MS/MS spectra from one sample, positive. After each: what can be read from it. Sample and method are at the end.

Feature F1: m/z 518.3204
104.107:42[C5H14NO+] 146.982:7[C2H5NaO4P+] 313.274:5[C19H37O3+] 459.248:100[C21H41NaO7P+ (loss of C3H9N)] 518.322:11[C24H50NNaO7P+ precursor]
Annotation?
Probably LPC 16:0, C24H50NO7P, as [M+Na]+. (p = 0.73). tR 7.7 min.

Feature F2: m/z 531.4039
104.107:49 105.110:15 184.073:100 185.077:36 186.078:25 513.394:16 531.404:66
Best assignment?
Precursor loses H2O to 513.394. By mass alone: 104.107 C5H14NO+. Possible markers: 104.107 (choline). tR 7.7 min.

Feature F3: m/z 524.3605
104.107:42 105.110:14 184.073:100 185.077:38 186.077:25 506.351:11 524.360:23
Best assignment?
The ion is C26H53NO7P+. What was isolated is the M+2 isotope of that ion. (p = 0.98). tR 7.7 min.

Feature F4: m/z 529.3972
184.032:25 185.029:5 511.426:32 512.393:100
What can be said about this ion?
Best ion formula, uncertain: C32H53N2O4+. This scan alone may not settle the call. tR 7.8 min.

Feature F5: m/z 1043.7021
104.107:52[C5H14NO+] 184.073:89[C5H15NO4P+] 504.345:17 522.355:100 523.358:4
What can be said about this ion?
The ion is C52H105N2O14P2+. Class: Glycerophospholipids. (p = 0.99). tR 7.8 min.

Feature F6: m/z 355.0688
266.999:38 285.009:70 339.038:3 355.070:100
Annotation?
Reads as siloxane background ion. (p = 0.95). tR 8.0 min.

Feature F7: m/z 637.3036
337.023:6[C11H15O8P2+] 393.086:16[C15H23O8P2+] 525.179:35[C25H35O8P2+ (loss of C8H16)] 581.242:100[C29H43O8P2+ (loss of C4H8)] 637.305:15[C33H51O8P2+ precursor]
Which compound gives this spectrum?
Best ion formula, uncertain: C33H51O8P2+. This ion alone may not settle the call. (p = 0.71). tR 8.0 min.

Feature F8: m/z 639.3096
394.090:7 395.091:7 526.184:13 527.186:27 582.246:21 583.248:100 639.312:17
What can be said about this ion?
Precursor loses C4H8 to 583.248. Tentative formulas, best first: C31H47N2O12+, score 0.17. tR 8.0 min.

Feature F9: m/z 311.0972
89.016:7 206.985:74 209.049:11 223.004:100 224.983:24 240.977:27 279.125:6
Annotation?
Reads as siloxane background ion. This scan alone may not settle the call. (p = 0.93). tR 8.2 min.

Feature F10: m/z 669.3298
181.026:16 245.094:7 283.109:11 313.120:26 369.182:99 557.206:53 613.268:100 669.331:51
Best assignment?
Precursor loses C4H8 to 613.268. Tentative formulas, best first: C34H55O9P2+, score 0.18. tR 8.3 min.

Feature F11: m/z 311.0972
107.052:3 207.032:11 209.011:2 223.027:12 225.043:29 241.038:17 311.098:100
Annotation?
Reads as siloxane background ion. (p = 0.95). tR 8.3 min.

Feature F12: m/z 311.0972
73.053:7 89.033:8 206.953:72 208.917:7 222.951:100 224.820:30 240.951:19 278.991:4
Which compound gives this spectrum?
Reads as siloxane background ion. This scan alone may not settle the call. (p = 0.93). tR 8.3 min.

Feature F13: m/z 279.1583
95.085:6[C7H11+ (loss of C9H12O4)] 109.101:4[C8H13+ (loss of C8H10O4)] 123.117:5[C9H15+ (loss of C7H8O4)] 149.023:100[C8H5O3+ (loss of C8H18O)]
Best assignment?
[M+H]+ of C16H22O4; a weak lead is Dibutyl phthalate, CCCCOC(=O)c1ccccc1C(=O)OCCCC or something close to it. Class: Benzene and substituted derivatives. (p = 0.51). tR 8.3 min.
Possible structures for C16H22O4 [M+H]+ (probability): Dibutyl phthalate, CCCCOC(=O)c1ccccc1C(=O)OCCCC (0.51); Diisobutyl phthalate, CC(C)COC(=O)c1ccccc1C(=O)OCC(C)C (0.07); MEHP, CCCCC(CC)COC(=O)c1ccccc1C(=O)O (0.05); other (0.37)

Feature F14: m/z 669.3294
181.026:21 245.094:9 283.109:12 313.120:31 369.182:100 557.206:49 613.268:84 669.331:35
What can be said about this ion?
Precursor loses C4H8 to 613.268. Tentative formulas, best first: C34H55O9P2+, score 0.17; C41H46N2NaO5+, score 0.14. tR 8.4 min.

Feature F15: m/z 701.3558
189.031:14[C7H10O4P+] 241.062:21[C11H14O4P+] 245.094:36[C11H18O4P+] 401.208:100[C20H34O6P+]
What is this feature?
Best ion formula, uncertain: C35H59O10P2+. (p = 0.75). tR 8.5 min.

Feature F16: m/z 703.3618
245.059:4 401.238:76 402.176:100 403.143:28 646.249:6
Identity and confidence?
Best ion formula, uncertain: C35H59O10P2+. What was isolated is the M+2 isotope of that ion. tR 8.5 min.

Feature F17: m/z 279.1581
95.085:9[C7H11+ (loss of C9H12O4)] 109.101:8[C8H13+ (loss of C8H10O4)] 123.117:4[C9H15+ (loss of C7H8O4)] 137.132:4[C10H17+ (loss of C6H6O4)] 149.023:100[C8H5O3+ (loss of C8H18O)] 201.046:7
What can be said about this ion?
[M+H]+ of C16H22O4; a weak lead is Dibutyl phthalate, CCCCOC(=O)c1ccccc1C(=O)OCCCC or something close to it. (p = 0.51). tR 8.5 min.
Possible structures for C16H22O4 [M+H]+ (probability): Dibutyl phthalate, CCCCOC(=O)c1ccccc1C(=O)OCCCC (0.51); Diisobutyl phthalate, CC(C)COC(=O)c1ccccc1C(=O)OCC(C)C (0.07); MEHP, CCCCC(CC)COC(=O)c1ccccc1C(=O)O (0.05); other (0.37)

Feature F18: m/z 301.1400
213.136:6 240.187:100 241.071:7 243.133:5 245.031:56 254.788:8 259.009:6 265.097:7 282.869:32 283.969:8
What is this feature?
Best ion formula, uncertain: C16H22NaO4+. This scan alone may not settle the call. tR 8.6 min.

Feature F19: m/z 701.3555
189.031:13[C7H10O4P+] 241.062:22[C11H14O4P+] 245.094:37[C11H18O4P+] 401.208:100[C20H34O6P+]
What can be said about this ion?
Best ion formula, uncertain: C35H59O10P2+. (p = 0.75). tR 8.7 min.

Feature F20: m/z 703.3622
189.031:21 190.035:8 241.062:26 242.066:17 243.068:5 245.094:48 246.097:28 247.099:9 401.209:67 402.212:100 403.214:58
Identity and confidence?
Best ion formula, uncertain: C35H59O10P2+. What was isolated is the M+2 isotope of that ion. (p = 0.67). tR 8.7 min.

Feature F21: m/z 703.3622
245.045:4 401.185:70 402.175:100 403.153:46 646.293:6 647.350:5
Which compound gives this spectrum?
Best ion formula, uncertain: C35H59O10P2+. What was isolated is the M+2 isotope of that ion. tR 8.7 min.

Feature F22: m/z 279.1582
95.085:8[C7H11+ (loss of C9H12O4)] 123.117:4[C9H15+ (loss of C7H8O4)] 137.132:4[C10H17+ (loss of C6H6O4)] 149.023:100[C8H5O3+ (loss of C8H18O)]
Annotation?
Ion C16H23O4+, likely [M+H]+ of C16H22O4; structure open. (p = 0.98). tR 8.7 min.
Possible structures for C16H22O4 [M+H]+ (probability): Dibutyl phthalate, CCCCOC(=O)c1ccccc1C(=O)OCCCC (0.30); Diisobutyl phthalate, CC(C)COC(=O)c1ccccc1C(=O)OCC(C)C (0.10); MEHP, CCCCC(CC)COC(=O)c1ccccc1C(=O)O (0.04); other (0.56)

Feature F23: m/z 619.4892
337.235:5[C18H34NaO4+] 339.250:67[C18H36NaO4+] 619.489:100[C36H68NaO6+ precursor]
Which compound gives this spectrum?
Best ion formula, uncertain: C36H68NaO6+. This scan alone may not settle the call. (p = 0.84). tR 8.7 min.

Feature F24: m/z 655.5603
104.992:10 301.142:5 301.211:100[C15H29N2O4+] 322.817:9 328.833:15 373.167:4 375.182:10 377.196:6 573.418:8
Best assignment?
Best ion formula, uncertain: C38H75N2O6+. This scan alone may not settle the call. (p = 0.78). tR 8.8 min.

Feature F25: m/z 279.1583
149.023:100[C8H5O3+ (loss of C8H18O)]
What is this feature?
[M+H]+ of C16H22O4; a weak lead is Dibutyl phthalate, CCCCOC(=O)c1ccccc1C(=O)OCCCC or something close to it. Class: Benzene and substituted derivatives. (p = 0.52). tR 8.9 min.
Possible structures for C16H22O4 [M+H]+ (probability): Dibutyl phthalate, CCCCOC(=O)c1ccccc1C(=O)OCCCC (0.52); Diisobutyl phthalate, CC(C)COC(=O)c1ccccc1C(=O)OCC(C)C (0.07); MEHP, CCCCC(CC)COC(=O)c1ccccc1C(=O)O (0.05); other (0.36)

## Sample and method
Organism: Homo sapiens
Instrument: LTQ Velos ETD
Clinical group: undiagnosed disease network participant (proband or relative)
Method: LC-MS/MS lipidomics positive mode
Material: blood plasma
Data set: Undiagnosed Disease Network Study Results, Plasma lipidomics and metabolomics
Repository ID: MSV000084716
